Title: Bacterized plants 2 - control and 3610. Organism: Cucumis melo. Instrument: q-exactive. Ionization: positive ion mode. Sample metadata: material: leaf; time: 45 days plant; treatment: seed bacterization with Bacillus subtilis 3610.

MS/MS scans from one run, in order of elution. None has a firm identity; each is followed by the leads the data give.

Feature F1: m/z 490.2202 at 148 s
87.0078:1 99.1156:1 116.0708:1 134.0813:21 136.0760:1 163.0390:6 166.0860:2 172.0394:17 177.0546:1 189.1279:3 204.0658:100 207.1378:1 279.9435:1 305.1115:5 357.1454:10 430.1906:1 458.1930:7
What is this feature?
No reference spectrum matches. Formula candidates: C22H37NO9P+ 0.51; C27H33NNaO6+ 0.25. If C22H37NO9P+: fragments: 458.1930 C21H33NO8P+, 357.1454 C17H26O6P+, 204.0658 C11H10NO3+, 172.0394 C10H6NO2+, 163.0390 C9H7O3+.

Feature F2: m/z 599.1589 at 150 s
87.9692:2 102.9890:1 171.1796:2 264.3331:2 379.1022:20[C18H19O9+] 421.1102:2[C18H22NaO10+] 451.1202:3[C19H24NaO11+] 539.1363:3[C22H28NaO14+ (loss of C2H4O2)] 567.1325:10[C23H28NaO15+ (loss of CH4O)] 599.1589:100[precursor]
Annotation?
C24H32NaO16+; most likely C24H32O16 as [M+Na]+. No structure assigned. (p = 0.87)

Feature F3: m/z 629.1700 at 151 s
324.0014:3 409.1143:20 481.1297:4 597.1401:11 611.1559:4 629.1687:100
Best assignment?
Ion formula probably C25H34NaO17+. A better scan would help confirm this.

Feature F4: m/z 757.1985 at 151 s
81.0337:2 89.0387:1 109.0286:2 117.0336:2 135.0441:4 145.0285:6[C9H5O2+] 163.0392:100[C9H7O3+] 181.0496:2 271.0600:4[C15H11O5+] 283.0601:30[C16H11O5+] 295.0602:3 307.0818:6[C15H15O7+] 309.0751:5[C18H13O5+] 313.0705:50[C17H13O6+] 323.0919:4 325.0939:2 337.0708:22[C19H13O6+] 349.0710:4 351.0858:1 361.0713:5[C21H13O6+] 367.0816:10[C20H15O7+] 379.0818:9[C21H15O7+] 397.0923:8[C21H17O8+] 415.1027:12[C21H19O9+] 433.1133:12[C21H21O10+]
Identity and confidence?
[M+H]+ of C36H36O18; a weak lead is O=C(C=Cc1ccc(O)c(O)c1)OCC1OC(OC2C(c3c(O)cc4oc(-c5ccc(O)cc5)cc(=O)c4c3O)OC(CO)C(O)C2O)C(O)C(O)C1O or something close to it. Class: Flavonoids. (p = 0.53).
Ranked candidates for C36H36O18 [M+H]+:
O=C(C=Cc1ccc(O)c(O)c1)OCC1OC(OC2C(c3c(O)cc4oc(-c5ccc(O)cc5)cc(=O)c4c3O)OC(CO)C(O)C2O)C(O)C(O)C1O, p=0.23
Isovitexin 7-O-(6'''-caffeoyl)-glucopyranoside, O=C(C=Cc1ccc(O)c(O)c1)OCC1OC(Oc2cc3oc(-c4ccc(O)cc4)cc(=O)c3c(O)c2C2OC(CO)C(O)C(O)C2O)C(O)C(O)C1O, p=0.08
none of these, p=0.69

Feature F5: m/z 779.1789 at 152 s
145.0288:1 154.9413:1 163.0389:16[C9H7O3+] 305.0411:9[C16H10NaO5+] 319.2025:1 335.0540:3[C19H11O6+] 359.0563:1 365.0759:1 371.0575:1 380.7458:1 389.0631:2[C20H14NaO7+] 401.0633:1 419.0760:6[C23H15O8+] 430.1902:1 437.0847:38[C21H18NaO9+] 455.0956:12[C21H20NaO10+] 659.1373:9[C32H28NaO14+] 663.0476:1 689.1348:1 761.1704:2[C36H34NaO17+ (loss of H2O)] 779.1799:100[precursor]
Which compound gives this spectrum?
[M+Na]+ of C36H36O18; a weak lead is Isovitexin 7-O-(6'''-caffeoyl)-glucopyranoside, O=C(C=Cc1ccc(O)c(O)c1)OCC1OC(Oc2cc3oc(-c4ccc(O)cc4)cc(=O)c3c(O)c2C2OC(CO)C(O)C(O)C2O)C(O)C(O)C1O or something close to it. Class: Flavonoids. (p = 0.53).
Ranked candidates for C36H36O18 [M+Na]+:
Isovitexin 7-O-(6'''-caffeoyl)-glucopyranoside, O=C(C=Cc1ccc(O)c(O)c1)OCC1OC(Oc2cc3oc(-c4ccc(O)cc4)cc(=O)c3c(O)c2C2OC(CO)C(O)C(O)C2O)C(O)C(O)C1O, p=0.13
O=C(C=Cc1ccc(O)c(O)c1)OCC1OC(OC2C(c3c(O)cc4oc(-c5ccc(O)cc5)cc(=O)c4c3O)OC(CO)C(O)C2O)C(O)C(O)C1O, p=0.06
none of these, p=0.81

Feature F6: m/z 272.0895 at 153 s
84.0810:8[C5H10N+] 104.8544:1 106.0628:27[C5H9NNa+] 111.9634:1 161.0213:26[C7H6NaO3+] 254.0809:1 272.0894:100[precursor]
Annotation?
C13H15NNaO4+; most likely C13H15NO4 as [M+Na]+. No structure assigned. (p = 0.78).
Ranked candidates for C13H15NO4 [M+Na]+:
1-(3-hydroxybenzoyl)piperidine-2-carboxylic acid, O=C(O)C1CCCCN1C(=O)c1cccc(O)c1, p=0.17
none of these, p=0.83

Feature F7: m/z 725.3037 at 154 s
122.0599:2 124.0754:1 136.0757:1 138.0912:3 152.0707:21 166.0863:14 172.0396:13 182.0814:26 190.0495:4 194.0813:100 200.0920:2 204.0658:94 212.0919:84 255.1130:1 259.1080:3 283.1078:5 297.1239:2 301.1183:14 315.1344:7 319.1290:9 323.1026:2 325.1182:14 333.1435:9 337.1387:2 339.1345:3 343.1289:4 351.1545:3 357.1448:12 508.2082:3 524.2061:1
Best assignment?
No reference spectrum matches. Formula candidates: C36H45N4O12+ 0.13. Fragments with one fitting formula: 152.0707 C8H10NO2+.

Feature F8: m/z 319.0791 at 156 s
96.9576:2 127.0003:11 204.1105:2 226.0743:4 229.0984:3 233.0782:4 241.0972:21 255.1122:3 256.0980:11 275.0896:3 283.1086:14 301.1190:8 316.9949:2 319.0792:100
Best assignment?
Ion formula C14H16NaO7+; adduct and structure open. This ion alone may not settle the call.
